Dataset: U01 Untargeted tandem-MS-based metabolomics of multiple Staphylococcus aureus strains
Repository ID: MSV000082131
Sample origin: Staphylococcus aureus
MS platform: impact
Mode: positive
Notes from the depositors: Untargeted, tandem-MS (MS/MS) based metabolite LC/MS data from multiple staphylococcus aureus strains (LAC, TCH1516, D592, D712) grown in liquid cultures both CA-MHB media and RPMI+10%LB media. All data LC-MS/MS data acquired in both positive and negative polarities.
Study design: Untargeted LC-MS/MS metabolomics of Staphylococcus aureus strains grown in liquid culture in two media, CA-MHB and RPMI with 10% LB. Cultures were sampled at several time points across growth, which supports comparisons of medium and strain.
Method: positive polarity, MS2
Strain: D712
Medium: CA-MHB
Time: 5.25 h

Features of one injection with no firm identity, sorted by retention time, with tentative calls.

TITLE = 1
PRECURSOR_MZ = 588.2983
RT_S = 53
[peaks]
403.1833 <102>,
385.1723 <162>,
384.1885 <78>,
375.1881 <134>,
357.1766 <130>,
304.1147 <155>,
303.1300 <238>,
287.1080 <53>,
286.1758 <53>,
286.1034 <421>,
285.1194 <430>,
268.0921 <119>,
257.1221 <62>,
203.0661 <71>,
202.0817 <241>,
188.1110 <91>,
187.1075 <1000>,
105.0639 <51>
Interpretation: Tentative composition C24H42N7O10+. (p = 0.61).
Peak assignments: 187.1075: C8H15N2O3+

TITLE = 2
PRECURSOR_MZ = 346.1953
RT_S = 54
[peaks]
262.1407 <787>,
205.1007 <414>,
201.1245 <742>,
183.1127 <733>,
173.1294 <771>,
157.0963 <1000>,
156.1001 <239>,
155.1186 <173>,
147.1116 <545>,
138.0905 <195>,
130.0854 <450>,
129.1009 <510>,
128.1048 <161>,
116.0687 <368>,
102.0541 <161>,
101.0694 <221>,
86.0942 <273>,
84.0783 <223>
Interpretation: Likely formula C15H27N3O6 ([M+H]+, ion C15H28N3O6+). This scan alone may not settle the call. (p = 0.79).
Peak assignments: 101.0694: C4H9N2O+; 102.0541: C4H8NO2+; 116.0687: C5H10NO2+; 129.1009: C6H13N2O+; 130.0854: C6H12NO2+; 138.0905: C8H12NO+; 147.1116: C6H15N2O2+; 156.1001: C8H14NO2+; 157.0963: C7H13N2O2+; 183.1127: C9H15N2O2+
Chance of each structure for C15H27N3O6 [M+H]+: Glu-Val-Val, CC(C)C(NC(=O)C(NC(=O)C(N)CCC(=O)O)C(C)C)C(=O)O 0.34; something else 0.66

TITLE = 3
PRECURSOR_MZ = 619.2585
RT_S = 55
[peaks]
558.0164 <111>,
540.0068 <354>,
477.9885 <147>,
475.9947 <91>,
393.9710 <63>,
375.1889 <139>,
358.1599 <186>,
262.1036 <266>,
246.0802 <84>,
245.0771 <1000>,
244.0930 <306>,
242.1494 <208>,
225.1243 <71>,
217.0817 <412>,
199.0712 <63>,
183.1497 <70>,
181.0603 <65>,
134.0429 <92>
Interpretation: Likely formula C24H38N6O13 ([M+H]+, ion C24H39N6O13+). (p = 0.81).
Peak assignments: 181.0603: C8H9N2O3+; 183.1497: C10H19N2O+; 242.1494: C11H20N3O3+; 358.1599: C15H24N3O7+

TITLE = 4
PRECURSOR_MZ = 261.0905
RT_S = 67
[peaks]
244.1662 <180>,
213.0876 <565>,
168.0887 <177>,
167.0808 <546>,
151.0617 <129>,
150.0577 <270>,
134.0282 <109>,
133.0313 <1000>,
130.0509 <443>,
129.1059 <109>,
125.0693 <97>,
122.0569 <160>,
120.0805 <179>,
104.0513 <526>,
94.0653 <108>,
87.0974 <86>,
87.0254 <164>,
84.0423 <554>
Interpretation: Likely formula C10H16N2O4S ([M+H]+, ion C10H17N2O4S+). (p = 0.81).
Peak assignments: 87.0254: C4H7S+; 94.0653: C6H8N+; 104.0513: C4H10NS+; 120.0805: C8H10N+; 125.0693: C6H9N2O+; 133.0313: C5H9O2S+; 150.0577: C5H12NO2S+; 167.0808: C8H11N2O2+; 213.0876: C9H13N2O4+
Chance of each structure for C10H16N2O4S [M+H]+: PyroGlu-Met, CSCCC(NC(=O)C1CCC(=O)N1)C(=O)O 0.36; something else 0.64

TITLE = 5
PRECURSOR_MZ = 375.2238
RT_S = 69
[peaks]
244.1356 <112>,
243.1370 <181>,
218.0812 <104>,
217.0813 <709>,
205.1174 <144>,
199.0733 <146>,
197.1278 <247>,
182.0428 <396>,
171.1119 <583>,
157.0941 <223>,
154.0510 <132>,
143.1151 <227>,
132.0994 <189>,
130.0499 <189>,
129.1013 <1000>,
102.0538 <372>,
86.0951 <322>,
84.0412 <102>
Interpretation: Likely formula C16H30N4O6 ([M+H]+, ion C16H31N4O6+). (p = 0.79).
Peak assignments: 86.0951: C5H12N+; 102.0538: C4H8NO2+; 129.1013: C6H13N2O+; 130.0499: C5H8NO3+; 171.1119: C8H15N2O2+; 182.0428: C8H8NO4+; 197.1278: C10H17N2O2+; 199.0733: C13H11O2+; 205.1174: C8H17N2O4+; 217.0813: C8H13N2O5+

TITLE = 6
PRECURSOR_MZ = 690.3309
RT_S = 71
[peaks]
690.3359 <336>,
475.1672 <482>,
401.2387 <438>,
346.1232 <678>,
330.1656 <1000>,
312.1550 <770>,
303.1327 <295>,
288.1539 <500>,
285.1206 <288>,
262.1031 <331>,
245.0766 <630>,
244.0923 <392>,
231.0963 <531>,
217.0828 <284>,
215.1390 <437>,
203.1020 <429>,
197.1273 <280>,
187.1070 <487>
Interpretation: Likely formula C28H47N7O13 ([M+H]+, ion C28H48N7O13+). (p = 0.80).
Peak assignments: 187.1070: C8H15N2O3+; 197.1273: C10H17N2O2+; 215.1390: C10H19N2O3+; 217.0828: C9H9N6O+; 475.1672: C18H27N4O11+

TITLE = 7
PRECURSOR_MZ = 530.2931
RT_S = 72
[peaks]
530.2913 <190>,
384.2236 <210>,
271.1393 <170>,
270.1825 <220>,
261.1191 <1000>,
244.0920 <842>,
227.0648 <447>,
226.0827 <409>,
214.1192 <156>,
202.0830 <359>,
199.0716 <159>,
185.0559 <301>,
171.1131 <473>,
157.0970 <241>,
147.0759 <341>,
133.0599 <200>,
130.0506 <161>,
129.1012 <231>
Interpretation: Tentatively CCC(C)C(N)C(=O)NCC(=O)NC(C(=O)NC(CC(N)=O)C(=O)NC(CCC(N)=O)C(=O)O)C(C)C or a related isomer (C22H39N7O8, [M+H]+). (p = 0.51).
Peak assignments: 129.1012: C6H13N2O+; 130.0506: C5H8NO3+; 133.0599: C4H9N2O3+; 147.0759: C5H11N2O3+; 157.0970: C7H13N2O2+; 171.1131: C8H15N2O2+; 261.1191: C9H17N4O5+; 384.2236: C17H30N5O5+; 530.2913: precursor
Chance of each structure for C22H39N7O8 [M+H]+: CCC(C)C(N)C(=O)NCC(=O)NC(C(=O)NC(CC(N)=O)C(=O)NC(CCC(N)=O)C(=O)O)C(C)C 0.14; CC(C)CC(N)C(=O)NCC(=O)NC(C(=O)NC(CC(N)=O)C(=O)NC(CCC(N)=O)C(=O)O)C(C)C (in silico) 0.03; something else 0.83

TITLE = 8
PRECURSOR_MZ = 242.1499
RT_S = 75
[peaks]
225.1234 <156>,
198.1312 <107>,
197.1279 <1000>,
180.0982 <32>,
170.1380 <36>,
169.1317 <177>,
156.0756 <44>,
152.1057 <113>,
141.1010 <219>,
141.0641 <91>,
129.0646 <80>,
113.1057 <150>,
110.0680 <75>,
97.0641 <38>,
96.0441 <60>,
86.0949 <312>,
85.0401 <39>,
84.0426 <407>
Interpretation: Tentatively CC(C)CC1NC(=O)C(CCC(N)=O)NC1=O or a related isomer (C11H19N3O3, [M+H]+). Class: Carboxylic acids and derivatives. (p = 0.50).
Peak assignments: 84.0426: C4H6NO+; 86.0949: C5H12N+; 96.0441: C5H6NO+; 113.1057: C6H13N2+; 129.0646: C5H9N2O2+; 141.0641: C6H9N2O2+; 141.1010: C7H13N2O+; 152.1057: C9H14NO+; 156.0756: C6H10N3O2+; 169.1317: C9H17N2O+; 197.1279: C10H17N2O2+; 225.1234: C11H17N2O3+
Chance of each structure for C11H19N3O3 [M+H]+: CC(C)CC1NC(=O)C(CCC(N)=O)NC1=O 0.50; 3-(5-butan-2-yl-3,6-dioxopiperazin-2-yl)propanamide, CCC(C)C1NC(=O)C(CCC(N)=O)NC1=O (in silico) 0.04; something else 0.46

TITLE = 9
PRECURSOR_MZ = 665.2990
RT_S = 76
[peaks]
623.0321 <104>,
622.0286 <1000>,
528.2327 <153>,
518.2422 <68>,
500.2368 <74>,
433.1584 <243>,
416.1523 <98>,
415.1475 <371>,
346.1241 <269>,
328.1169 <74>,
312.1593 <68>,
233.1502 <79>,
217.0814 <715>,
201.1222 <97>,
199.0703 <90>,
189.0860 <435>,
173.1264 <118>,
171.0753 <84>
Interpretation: Likely formula C26H44N6O14 ([M+H]+, ion C26H45N6O14+). (p = 0.94).
Peak assignments: 171.0753: C7H11N2O3+; 201.1222: C9H17N2O3+; 312.1593: C19H22NO3+; 415.1475: C16H23N4O9+; 528.2327: C20H38N3O13+

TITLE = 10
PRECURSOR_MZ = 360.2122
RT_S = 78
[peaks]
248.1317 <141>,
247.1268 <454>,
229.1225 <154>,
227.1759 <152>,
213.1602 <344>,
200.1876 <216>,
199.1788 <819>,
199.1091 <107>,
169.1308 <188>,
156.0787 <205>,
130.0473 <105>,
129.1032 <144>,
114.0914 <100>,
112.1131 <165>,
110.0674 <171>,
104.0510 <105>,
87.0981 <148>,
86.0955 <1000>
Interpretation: Tentative composition C16H30N3O6+. (p = 0.58).
Peak assignments: 86.0955: C5H12N+; 114.0914: C6H12NO+; 156.0787: C11H10N+; 199.1091: C14H15O+; 199.1788: C11H23N2O+; 213.1602: C11H21N2O2+; 227.1759: C12H23N2O2+; 229.1225: C15H17O2+; 247.1268: C10H19N2O5+
Chance of each structure for C16H29N3O6 [M+H]+: Leu-Leu-Asp, CC(C)CC(N)C(=O)NC(CC(C)C)C(=O)NC(CC(=O)O)C(=O)O 0.16; Ile-Leu-Asp, CCC(C)C(N)C(=O)NC(CC(C)C)C(=O)NC(CC(=O)O)C(=O)O 0.09; Ile-Ile-Asp, CCC(C)C(N)C(=O)NC(C(=O)NC(CC(=O)O)C(=O)O)C(C)CC 0.07; Leu-Ile-Asp, CCC(C)C(NC(=O)C(N)CC(C)C)C(=O)NC(CC(=O)O)C(=O)O 0.04; CC(C)CC(N)C(=O)N(C)C(C(=O)NC(CC(=O)O)C(=O)O)C(C)C 0.03; something else 0.61

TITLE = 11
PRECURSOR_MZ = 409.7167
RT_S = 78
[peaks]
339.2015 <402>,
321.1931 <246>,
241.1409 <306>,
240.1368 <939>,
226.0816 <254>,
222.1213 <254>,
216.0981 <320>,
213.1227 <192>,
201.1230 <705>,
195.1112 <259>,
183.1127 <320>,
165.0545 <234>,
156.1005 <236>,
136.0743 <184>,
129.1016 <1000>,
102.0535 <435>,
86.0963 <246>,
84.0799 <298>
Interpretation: By mass alone: 102.0535 C4H8NO2+, 86.0963 C5H12N+, 84.0799 C5H10N+. No formula scored well. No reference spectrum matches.

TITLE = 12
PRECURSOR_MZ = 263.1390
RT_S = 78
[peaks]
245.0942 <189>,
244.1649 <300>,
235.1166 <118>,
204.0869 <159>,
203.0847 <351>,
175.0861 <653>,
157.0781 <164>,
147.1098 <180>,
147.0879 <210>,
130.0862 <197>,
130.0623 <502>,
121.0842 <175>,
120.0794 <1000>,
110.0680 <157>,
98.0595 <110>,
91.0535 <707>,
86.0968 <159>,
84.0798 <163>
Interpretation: Tentative composition C14H19N2O3+. (p = 0.60).
Peak assignments: 84.0798: C5H10N+; 86.0968: C5H12N+; 91.0535: C7H7+; 98.0595: C5H8NO+; 120.0794: C8H10N+; 130.0862: C6H12NO2+; 175.0861: C10H11N2O+

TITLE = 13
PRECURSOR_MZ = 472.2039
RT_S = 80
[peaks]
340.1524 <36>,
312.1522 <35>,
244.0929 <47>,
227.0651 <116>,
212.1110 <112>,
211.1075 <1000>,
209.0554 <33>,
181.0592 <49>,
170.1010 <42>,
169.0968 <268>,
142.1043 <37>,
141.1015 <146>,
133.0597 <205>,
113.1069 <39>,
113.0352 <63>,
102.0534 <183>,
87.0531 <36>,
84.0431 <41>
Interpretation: Tentative composition C19H30N5O9+. (p = 0.59).
Peak assignments: 84.0431: C4H6NO+; 102.0534: C4H8NO2+; 113.0352: C4H5N2O2+; 133.0597: C4H9N2O3+; 141.1015: C7H13N2O+; 169.0968: C8H13N2O2+; 181.0592: C8H9N2O3+; 211.1075: C10H15N2O3+; 227.0651: C9H11N2O5+

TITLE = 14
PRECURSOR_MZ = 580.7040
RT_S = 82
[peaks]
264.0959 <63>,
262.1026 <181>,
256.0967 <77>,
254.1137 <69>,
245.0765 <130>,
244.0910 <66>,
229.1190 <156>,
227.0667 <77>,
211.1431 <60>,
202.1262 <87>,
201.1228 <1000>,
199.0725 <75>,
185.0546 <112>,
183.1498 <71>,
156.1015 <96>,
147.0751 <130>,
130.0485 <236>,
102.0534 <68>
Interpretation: By mass alone: 147.0751 C5H11N2O3+, 102.0534 C4H8NO2+. No formula scored well. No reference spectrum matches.

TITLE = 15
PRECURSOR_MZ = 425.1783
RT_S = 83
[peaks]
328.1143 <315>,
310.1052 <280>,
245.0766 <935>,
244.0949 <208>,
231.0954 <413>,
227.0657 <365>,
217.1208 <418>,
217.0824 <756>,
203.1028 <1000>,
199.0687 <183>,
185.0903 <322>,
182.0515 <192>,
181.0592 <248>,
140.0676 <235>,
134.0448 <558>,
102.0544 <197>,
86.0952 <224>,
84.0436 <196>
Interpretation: By mass alone: 102.0544 C4H8NO2+, 86.0952 C5H12N+. No formula scored well. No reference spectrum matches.

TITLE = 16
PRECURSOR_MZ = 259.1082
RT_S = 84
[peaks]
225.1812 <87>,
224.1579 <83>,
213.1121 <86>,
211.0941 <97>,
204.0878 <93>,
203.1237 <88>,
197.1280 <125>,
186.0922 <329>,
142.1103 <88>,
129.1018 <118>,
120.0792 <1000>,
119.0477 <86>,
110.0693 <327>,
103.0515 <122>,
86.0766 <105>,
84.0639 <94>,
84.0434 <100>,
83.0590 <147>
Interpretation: Likely formula C14H14N2O3 ([M+H]+, ion C14H15N2O3+). This scan alone may not settle the call. (p = 0.78).
Peak assignments: 83.0590: C4H7N2+; 84.0434: C4H6NO+; 119.0477: C8H7O+; 120.0792: C8H10N+

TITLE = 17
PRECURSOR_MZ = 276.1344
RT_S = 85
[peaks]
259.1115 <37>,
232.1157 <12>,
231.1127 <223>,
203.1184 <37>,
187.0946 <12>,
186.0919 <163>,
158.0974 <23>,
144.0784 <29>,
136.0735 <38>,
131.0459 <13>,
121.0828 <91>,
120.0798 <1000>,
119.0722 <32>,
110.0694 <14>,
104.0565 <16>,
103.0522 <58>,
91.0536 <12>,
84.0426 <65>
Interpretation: Tentatively Cyclo(S-Phe-S-Gln), NC(=O)CCC1NC(=O)C(Cc2ccccc2)NC1=O or a related isomer (C14H17N3O3, [M+H]+). (p = 0.66).
Peak assignments: 84.0426: C4H6NO+; 120.0798: C8H10N+; 186.0919: C12H12NO+; 231.1127: C13H15N2O2+
Chance of each structure for C14H17N3O3 [M+H]+: Cyclo(S-Phe-S-Gln), NC(=O)CCC1NC(=O)C(Cc2ccccc2)NC1=O 0.66; something else 0.34

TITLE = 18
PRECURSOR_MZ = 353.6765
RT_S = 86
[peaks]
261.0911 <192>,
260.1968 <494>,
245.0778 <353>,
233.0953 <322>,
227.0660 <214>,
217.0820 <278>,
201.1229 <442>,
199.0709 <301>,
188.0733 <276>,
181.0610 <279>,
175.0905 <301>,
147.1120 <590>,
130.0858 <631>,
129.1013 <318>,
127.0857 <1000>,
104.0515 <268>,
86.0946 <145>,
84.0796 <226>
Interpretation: By mass alone: 86.0946 C5H12N+, 84.0796 C5H10N+. No formula scored well. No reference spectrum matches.

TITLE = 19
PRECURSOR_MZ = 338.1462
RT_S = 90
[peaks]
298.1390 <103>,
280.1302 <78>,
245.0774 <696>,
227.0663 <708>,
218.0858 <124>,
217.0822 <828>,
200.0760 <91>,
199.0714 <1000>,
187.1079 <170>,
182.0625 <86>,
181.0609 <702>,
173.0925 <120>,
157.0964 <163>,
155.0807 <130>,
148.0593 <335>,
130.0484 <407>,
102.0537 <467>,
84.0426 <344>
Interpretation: By mass alone: 102.0537 C4H8NO2+. No formula scored well. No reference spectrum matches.

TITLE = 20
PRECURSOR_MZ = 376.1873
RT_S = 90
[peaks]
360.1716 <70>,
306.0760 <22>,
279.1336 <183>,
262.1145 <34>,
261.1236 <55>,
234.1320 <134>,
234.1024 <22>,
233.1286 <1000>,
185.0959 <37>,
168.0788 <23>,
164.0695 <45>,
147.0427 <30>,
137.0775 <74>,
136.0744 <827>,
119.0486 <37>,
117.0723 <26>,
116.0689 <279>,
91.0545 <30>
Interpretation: Tentatively Pro-Tyr-Pro, O=C(NC(Cc1ccc(O)cc1)C(=O)N1CCCC1C(=O)O)C1CCCN1 or a related isomer (C19H25N3O5, [M+H]+). (p = 0.63).
Peak assignments: 116.0689: C5H10NO2+; 136.0744: C8H10NO+; 164.0695: C9H10NO2+; 233.1286: C13H17N2O2+; 261.1236: C14H17N2O3+; 279.1336: C14H19N2O4+
Chance of each structure for C19H25N3O5 [M+H]+: Pro-Tyr-Pro, O=C(NC(Cc1ccc(O)cc1)C(=O)N1CCCC1C(=O)O)C1CCCN1 0.63; Tyr-Pro-Pro, NC(Cc1ccc(O)cc1)C(=O)N1CCCC1C(=O)N1CCCC1C(=O)O 0.08; something else 0.29

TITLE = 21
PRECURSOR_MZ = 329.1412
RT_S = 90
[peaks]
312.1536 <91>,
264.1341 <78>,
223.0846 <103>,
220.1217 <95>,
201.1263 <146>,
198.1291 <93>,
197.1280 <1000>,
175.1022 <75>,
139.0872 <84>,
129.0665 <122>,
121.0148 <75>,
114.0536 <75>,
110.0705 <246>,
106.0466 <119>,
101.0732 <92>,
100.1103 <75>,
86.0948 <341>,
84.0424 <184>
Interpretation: By mass alone: 139.0872 C7H11N2O+, 100.1103 C6H14N+, 86.0948 C5H12N+. No formula scored well. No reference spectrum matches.

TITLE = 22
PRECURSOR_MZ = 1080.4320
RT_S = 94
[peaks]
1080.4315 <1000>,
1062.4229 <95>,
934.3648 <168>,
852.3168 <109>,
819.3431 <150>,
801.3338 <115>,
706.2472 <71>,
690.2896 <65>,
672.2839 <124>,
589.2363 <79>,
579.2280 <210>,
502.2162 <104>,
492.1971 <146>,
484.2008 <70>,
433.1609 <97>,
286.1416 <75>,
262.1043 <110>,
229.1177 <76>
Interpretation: Neutral losses: H2O to 1062.4229, C6H10O4 to 934.3648. No formula scored well. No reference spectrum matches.

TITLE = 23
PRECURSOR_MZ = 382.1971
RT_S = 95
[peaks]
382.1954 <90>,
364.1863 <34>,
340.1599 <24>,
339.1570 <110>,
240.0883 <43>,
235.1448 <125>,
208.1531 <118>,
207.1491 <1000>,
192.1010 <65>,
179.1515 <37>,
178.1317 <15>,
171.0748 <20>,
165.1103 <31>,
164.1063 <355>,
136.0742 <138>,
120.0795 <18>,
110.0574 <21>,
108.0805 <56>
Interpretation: Tentative composition C18H28N3O6+. (p = 0.69).
Peak assignments: 108.0805: C7H10N+; 136.0742: C8H10NO+; 164.1063: C10H14NO+; 192.1010: C11H14NO2+; 207.1491: C12H19N2O+; 235.1448: C13H19N2O2+; 382.1954: precursor

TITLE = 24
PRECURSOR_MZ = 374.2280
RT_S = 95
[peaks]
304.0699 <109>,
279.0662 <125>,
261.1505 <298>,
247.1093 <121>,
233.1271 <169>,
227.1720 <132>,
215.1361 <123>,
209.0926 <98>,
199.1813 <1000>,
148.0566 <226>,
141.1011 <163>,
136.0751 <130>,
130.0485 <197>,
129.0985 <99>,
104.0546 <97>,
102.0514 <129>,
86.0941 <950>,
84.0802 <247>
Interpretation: Tentative composition C17H32N3O6+.

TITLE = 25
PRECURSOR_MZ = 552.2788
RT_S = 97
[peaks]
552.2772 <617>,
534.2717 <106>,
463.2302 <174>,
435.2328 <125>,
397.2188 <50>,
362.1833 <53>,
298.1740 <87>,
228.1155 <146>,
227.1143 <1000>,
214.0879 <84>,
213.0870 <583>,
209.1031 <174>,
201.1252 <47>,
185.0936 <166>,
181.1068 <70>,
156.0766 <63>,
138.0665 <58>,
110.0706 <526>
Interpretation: Likely formula C24H37N7O8 ([M+H]+, ion C24H38N7O8+). (p = 0.77).
Peak assignments: 110.0706: C5H8N3+; 138.0665: C6H8N3O+; 156.0766: C6H10N3O2+; 209.1031: C9H13N4O2+; 435.2328: C20H31N6O5+; 552.2772: precursor
